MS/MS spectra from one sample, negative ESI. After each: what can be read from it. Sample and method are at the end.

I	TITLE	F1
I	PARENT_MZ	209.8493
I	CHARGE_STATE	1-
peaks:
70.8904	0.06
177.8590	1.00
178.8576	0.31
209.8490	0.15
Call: Likely inorganic or metal-containing ion. It comes off at 31.5 min. CE 21.5.

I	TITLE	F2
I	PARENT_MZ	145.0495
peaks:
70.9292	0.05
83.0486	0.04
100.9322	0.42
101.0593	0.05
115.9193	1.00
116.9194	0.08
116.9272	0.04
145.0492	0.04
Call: Likely inorganic or metal-containing ion. The spectrum may be mixed. It comes off at 31.5 min. CE 21.5.

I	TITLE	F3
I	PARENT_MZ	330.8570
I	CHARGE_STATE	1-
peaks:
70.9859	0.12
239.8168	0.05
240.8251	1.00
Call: Likely inorganic or metal-containing ion. It comes off at 31.5 min. CE 21.5.

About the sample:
Source: Solanum lycopersicum
MS platform: Thermo Q Exactive Plus Orbitrap
Sample: treatment: hypoxia (48 h waterlogging); method: C30 reversed phase, negative mode; extract: isopropanol/chloroform/methanol lipid extraction; strain: Moneymaker; material: roots; chromatography: Reversed phase; Thermo Accucore C30 (150 x 2.1mm,2.6um)
Data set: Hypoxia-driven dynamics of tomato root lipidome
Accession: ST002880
